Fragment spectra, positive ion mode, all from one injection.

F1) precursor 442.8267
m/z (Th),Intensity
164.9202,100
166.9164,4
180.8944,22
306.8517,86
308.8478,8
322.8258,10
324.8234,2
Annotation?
Likely inorganic or metal-containing ion. Confidence 0.80. It comes off at 0.5 min.

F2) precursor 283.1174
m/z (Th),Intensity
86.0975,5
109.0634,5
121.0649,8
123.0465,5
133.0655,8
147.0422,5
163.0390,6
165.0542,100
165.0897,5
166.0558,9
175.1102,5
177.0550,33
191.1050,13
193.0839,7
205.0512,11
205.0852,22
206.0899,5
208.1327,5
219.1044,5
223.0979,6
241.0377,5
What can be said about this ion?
Fragments with one fitting formula: 121.0649 C8H9O+. Tentative formulas, best first: C14H19O6+ 0.43. It comes off at 4.2 min.

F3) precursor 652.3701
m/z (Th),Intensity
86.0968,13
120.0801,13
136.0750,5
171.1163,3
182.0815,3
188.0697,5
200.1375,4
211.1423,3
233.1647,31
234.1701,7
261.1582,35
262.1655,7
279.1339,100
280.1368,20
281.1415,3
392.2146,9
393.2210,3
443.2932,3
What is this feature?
Fragments with one fitting formula: 120.0801 C8H10N+, 86.0968 C5H12N+. It comes off at 4.5 min.

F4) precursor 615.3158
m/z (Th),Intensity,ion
190.0840,6,C9H13NNaO2+
202.0841,22,C10H13NNaO2+
313.1539,15,C18H21N2O3+
314.1500,4,C17H20N3O3+
315.1708,10,
321.1581,5,C18H22N2NaO2+
325.1517,20,
326.1543,4,
327.1656,7,C14H23N4O5+
329.0990,5,C16H18NaO6+
330.1689,5,
365.1492,35,C21H21N2O4+
366.1542,31,
367.1612,19,
446.2387,6,C22H35N2NaO6+•
490.2307,41,C26H33N3NaO5+
491.2378,33,C26H34N3NaO5+•
492.2451,29,C26H35N3NaO5+
493.2503,4,
571.3264,6,C32H44N4NaO4+ loss of CO2
613.2959,16,
615.3155,100,precursor
What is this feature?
Tentatively Urobilinogen, CCC1=C(C)C(Cc2[nH]c(Cc3[nH]c(CC4NC(=O)C(C)=C4CC)c(C)c3CCC(=O)O)c(CCC(=O)O)c2C)NC1=O (C33H44N4O6, [M+Na]+). Likely class: Tetrapyrroles and derivatives. Confidence 0.60. It comes off at 4.7 min.
Candidates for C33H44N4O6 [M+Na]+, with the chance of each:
- Urobilinogen, CCC1=C(C)C(Cc2[nH]c(Cc3[nH]c(CC4NC(=O)C(C)=C4CC)c(C)c3CCC(=O)O)c(CCC(=O)O)c2C)NC1=O 0.60
- CCC1=C(C)C(Cc2[nH]c(Cc3[nH]c(CC4NC(=O)C(CC)=C4C)c(C)c3CCC(=O)O)c(CCC(=O)O)c2C)NC1=O 0.05
- other 0.35

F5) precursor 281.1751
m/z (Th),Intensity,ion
93.0717,3,
99.0438,6,C5H7O2+
105.0696,4,C8H9+
120.0867,3,
121.1013,54,C9H13+
122.1058,5,
123.0816,4,
127.0408,4,
143.0862,3,
147.0441,7,C9H7O2+
153.0559,3,
161.0601,4,
163.0791,3,
165.0546,100,C9H9O3+
166.0569,6,
179.0741,3,
205.0849,4,
223.0955,11,C12H15O4+ loss of C4H10
What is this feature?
Best ion formula, uncertain: C16H25O4+. Confidence 0.82. It comes off at 4.7 min.

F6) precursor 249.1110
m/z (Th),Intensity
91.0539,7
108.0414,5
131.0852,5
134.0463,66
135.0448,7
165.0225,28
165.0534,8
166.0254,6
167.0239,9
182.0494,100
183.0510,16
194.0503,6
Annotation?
Fragments with one fitting formula: 134.0463 C5H4N5+, 91.0539 C7H7+. It comes off at 5.2 min.

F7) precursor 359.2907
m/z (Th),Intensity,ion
93.0714,5,
97.0759,8,C5H9N2+
109.1005,5,C8H13+
115.0862,100,C5H11N2O+
116.0710,46,C5H10NO2+
116.0907,7,
121.1028,4,
133.0993,12,
141.0659,10,C6H9N2O2+
149.1319,5,C11H17+
158.0778,5,
159.0702,4,
226.2144,4,
277.2655,5,
278.2442,4,
305.2587,5,C19H33N2O+ loss of 3 H2O
323.2672,9,
324.2546,14,C19H34NO3+ loss of H2O + NH3
340.2254,4,
342.2622,8,C19H36NO4+ loss of NH3
357.2047,9,
Identity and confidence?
[M+H]+ of C19H38N2O4; a weak lead is 3-hydroxytetradecanoyl ornithine, CCCCCCCCCCCC(O)CC(=O)NC(CCCN)C(=O)O or something close to it. Likely class: Carboxylic acids and derivatives. Confidence 0.68. It comes off at 5.3 min.
Candidates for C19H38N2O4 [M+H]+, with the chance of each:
- 3-hydroxytetradecanoyl ornithine, CCCCCCCCCCCC(O)CC(=O)NC(CCCN)C(=O)O 0.68
- other 0.32

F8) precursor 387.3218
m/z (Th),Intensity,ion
93.0699,3,
97.0751,3,
97.1006,4,C7H13+
112.0767,2,
113.0711,5,C5H9N2O+
115.0867,100,C5H11N2O+
116.0707,47,C5H10NO2+
117.0738,2,
133.0969,8,C5H13N2O2+
141.0660,6,C6H9N2O2+
158.0799,4,
159.0768,2,
237.2228,2,
254.2476,3,
333.2897,6,C21H37N2O+ loss of 3 H2O
351.3028,6,
352.2863,10,
353.2852,3,
369.3153,4,
370.2948,7,C21H40NO4+ loss of NH3
371.2963,2,
387.3239,4,precursor
Annotation?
[M+H]+ of C21H42N2O4; a weak lead is 3-hydroxyhexadecanoyl ornithine, CCCCCCCCCCCCCC(O)CC(=O)NC(CCCN)C(=O)O or something close to it. Likely class: Carboxylic acids and derivatives. Confidence 0.60. It comes off at 5.7 min.
Candidates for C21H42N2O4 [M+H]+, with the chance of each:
- 3-hydroxyhexadecanoyl ornithine, CCCCCCCCCCCCCC(O)CC(=O)NC(CCCN)C(=O)O 0.60
- other 0.40

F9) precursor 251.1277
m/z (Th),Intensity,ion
97.0659,3,
121.0283,11,C7H5O2+
125.0587,3,
135.0441,37,C8H7O2+
136.0474,3,
139.0389,47,C7H7O3+
140.0445,4,
145.1019,3,
153.0546,54,C8H9O3+ loss of C6H10O
154.0563,4,
209.1169,100,C12H17O3+ loss of C2H2O
210.1197,12,
Identity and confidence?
Ion C14H19O4+, likely [M+H]+ of C14H18O4; structure open. Confidence 0.79. It comes off at 5.8 min.

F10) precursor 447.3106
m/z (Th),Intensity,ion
83.0486,5,C5H7O+
105.0708,6,C8H9+
119.0849,5,C9H11+
135.0803,100,C9H11O+
136.0840,19,
149.0961,5,C10H13O+
159.1181,7,
161.0963,5,C11H13O+
163.1109,15,C11H15O+
173.1325,5,C13H17+
189.1248,4,
203.1455,6,
205.1228,6,C13H17O2+
219.1377,55,C14H19O2+
220.1404,8,
283.2271,11,C17H31O3+
285.2430,12,C17H33O3+
323.2173,5,
345.2445,11,
371.2596,10,C24H35O3+ loss of C3H8O2
389.2630,7,
403.1848,19,
What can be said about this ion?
Best ion formula, uncertain: C27H43O5+. Confidence 0.80. It comes off at 5.9 min.

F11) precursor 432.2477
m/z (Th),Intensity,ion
120.9648,5,
145.9982,9,C2H6NNaO3P+
176.9925,36,C3H7NaO5P+
195.0030,6,C3H9NaO6P+
309.2402,6,C17H34NaO3+
350.2731,3,
371.1967,15,C17H33NaO5P+ loss of C2H7NO
389.2057,100,C17H35NaO6P+ loss of C2H5N
390.2100,26,
391.2127,5,
432.2460,5,precursor
Identity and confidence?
Probably LPE O-14:1, C19H40NO6P, as [M+Na]+. Confidence 0.86. It comes off at 6.1 min.

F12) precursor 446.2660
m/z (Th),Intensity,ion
120.9660,6,
145.9987,6,C2H6NNaO3P+
176.9915,37,C3H7NaO5P+
403.2221,100,C18H37NaO6P+ loss of C2H5N
404.2236,16,
405.2296,8,
Which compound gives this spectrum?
Tentatively the lipid LPE O-15:1 (C20H42NO6P, [M+Na]+). Confidence 0.83. It comes off at 6.3 min.

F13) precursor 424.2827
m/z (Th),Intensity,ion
84.0823,3,
155.0101,6,C3H8O5P+
252.2687,100,C17H34N+
253.2716,31,
270.2807,20,
271.2820,5,
350.2444,5,C17H37NO4P+ loss of C3H6O2
351.2462,2,
406.2701,5,C20H41NO5P+ loss of H2O
424.2805,9,precursor
Which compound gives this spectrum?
Tentatively the lipid LPE O-15:1 (C20H42NO6P, [M+H]+). Another ion of the same compound would help confirm this. Confidence 0.78. It comes off at 6.3 min.

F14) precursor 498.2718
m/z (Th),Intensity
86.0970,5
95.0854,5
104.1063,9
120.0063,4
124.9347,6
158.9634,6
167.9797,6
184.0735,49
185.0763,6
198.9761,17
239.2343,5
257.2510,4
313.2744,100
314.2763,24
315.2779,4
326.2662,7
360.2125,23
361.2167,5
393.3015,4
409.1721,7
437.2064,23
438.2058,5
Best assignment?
Fragments with one fitting formula: 104.1063 C5H14NO+, 95.0854 C7H11+, 86.0970 C5H12N+. It comes off at 6.5 min.

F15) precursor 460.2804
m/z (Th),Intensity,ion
120.9657,7,
145.9980,4,
155.0108,6,
176.9914,40,C3H7NaO5P+
195.0041,12,
285.2422,15,C17H33O3+
286.2458,4,
337.2719,7,C19H38NaO3+
399.2246,8,
417.2372,100,C19H39NaO6P+ loss of C2H5N
418.2436,31,
419.2443,5,
460.2831,4,precursor
What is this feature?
Tentatively the lipid LPE O-16:1 (C21H44NO6P, [M+Na]+). Confidence 0.54. It comes off at 6.7 min.

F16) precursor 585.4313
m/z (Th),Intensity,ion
121.1010,36,C9H13+
133.1011,28,C10H13+
145.0998,17,
147.0802,17,C10H11O+
147.1163,20,C11H15+
151.0763,21,C9H11O2+
157.1020,18,C12H13+
159.1163,26,C12H15+
161.1317,15,C12H17+
163.1115,18,C11H15O+
165.0907,39,C10H13O2+
171.1178,36,
173.1324,32,C13H17+
203.1446,39,
207.1380,26,C13H19O2+
211.1487,24,C16H19+
221.1551,65,
237.1625,24,
312.2111,31,
491.3542,16,
567.4165,23,
585.4288,100,precursor
Annotation?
Ion C40H57O3+, likely [M+H]+ of C40H56O3; structure open. Likely class: Prenol lipids. Confidence 0.84. It comes off at 7.0 min.
Candidates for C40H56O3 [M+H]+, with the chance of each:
- Antheraxanthin, CC(C=CC=C(C)C=CC1=C(C)CC(O)CC1(C)C)=CC=CC=C(C)C=CC=C(C)C=CC12OC1(C)CC(O)CC2(C)C 0.16
- capsanthin, CC(C=CC=C(C)C=CC(=O)C1(C)CC(O)CC1(C)C)=CC=CC=C(C)C=CC=C(C)C=CC1=C(C)CC(O)CC1(C)C 0.08
- other 0.76

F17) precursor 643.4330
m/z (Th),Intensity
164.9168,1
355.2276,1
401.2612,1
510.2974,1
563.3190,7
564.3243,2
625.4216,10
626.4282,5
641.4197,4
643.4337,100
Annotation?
Ion C40H60NaO5+, likely [M+Na]+ of C40H60O5; structure open. It comes off at 7.3 min.

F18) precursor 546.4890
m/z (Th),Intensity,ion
105.0706,1,C8H9+
121.1063,1,
123.1165,2,C9H15+
137.1317,3,C10H17+
149.1343,2,
163.1470,2,
191.1758,2,
198.9743,1,
322.2742,2,C20H36NO2+
407.2369,1,
461.2666,1,
476.2528,2,
487.2813,2,
493.4557,1,
510.4683,3,C35H60NO+ loss of 2 H2O
528.4772,19,C35H62NO2+ loss of H2O
529.4764,7,
530.4855,2,
534.2246,1,
543.4781,3,
544.4800,2,
546.4884,100,precursor
Annotation?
Ion C35H64NO3+, likely [M+H]+ of C35H63NO3; structure open. Confidence 0.78. It comes off at 7.9 min.

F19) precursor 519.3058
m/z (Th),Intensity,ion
123.1162,5,C9H15+
176.9917,62,C3H7NaO5P+
184.8898,10,
195.0036,40,C3H9NaO6P+
251.0281,69,C6H13NaO7P+
427.2587,9,C21H41NaO5P+ loss of C3H8O3
445.2799,9,
446.3956,4,
519.3046,100,precursor
Best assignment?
Tentatively the lipid LPG O-18:1 (C24H49O8P, [M+Na]+). Confidence 0.52. It comes off at 9.0 min.

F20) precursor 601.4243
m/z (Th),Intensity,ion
107.0854,11,C8H11+
119.0870,11,
133.1007,14,C10H13+
145.0995,18,
147.0790,13,
151.0762,10,C9H11O2+
159.1176,11,C12H15+
165.0907,61,C10H13O2+
166.0923,9,
171.1154,10,
173.1315,9,C13H17+
184.8876,11,
198.9738,11,
203.1432,24,C14H19O+
211.1464,9,
221.1531,100,C14H21O2+
222.1558,15,
287.1977,8,
449.2379,14,
541.2924,13,
542.2941,9,
601.4207,9,precursor
What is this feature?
Best ion formula, uncertain: C40H57O4+. A better scan would help confirm this. Confidence 0.69. It comes off at 9.0 min.

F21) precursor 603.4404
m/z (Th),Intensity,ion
121.1019,15,C9H13+
123.0798,13,C8H11O+
133.1015,18,C10H13+
137.0965,11,C9H13O+
145.1026,11,
147.1189,13,
151.0752,28,C9H11O2+
159.1162,20,C12H15+
161.0958,12,C11H13O+
163.1120,15,C11H15O+
165.0906,39,C10H13O2+
181.1225,17,C11H17O2+
189.1290,15,
203.1422,25,C14H19O+
207.1363,22,
211.1468,11,
221.1528,100,C14H21O2+
222.1573,12,
287.2007,14,C19H27O2+
585.4272,46,
586.4398,11,C40H58O3+•
603.4409,72,precursor
What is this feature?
Best ion formula, uncertain: C40H59O4+. Likely class: Prenol lipids. Confidence 0.89. It comes off at 9.1 min.

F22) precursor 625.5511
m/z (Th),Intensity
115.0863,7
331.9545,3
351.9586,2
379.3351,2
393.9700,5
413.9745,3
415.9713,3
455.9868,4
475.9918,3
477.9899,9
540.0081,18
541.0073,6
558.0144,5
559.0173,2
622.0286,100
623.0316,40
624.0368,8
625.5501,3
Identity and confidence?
Composition C37H73N2O5+; not identified further. Some main peaks are unassigned, so the spectrum may be mixed. It comes off at 9.3 min.

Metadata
Organism: Kyphosus hawaiiensis
Mass spectrometer: maXis
Preparation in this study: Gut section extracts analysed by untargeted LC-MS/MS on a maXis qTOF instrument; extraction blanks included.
Treatment: mixed Sargassum and Gracilaria diet
Setting: farmed
Material: hindgut
Data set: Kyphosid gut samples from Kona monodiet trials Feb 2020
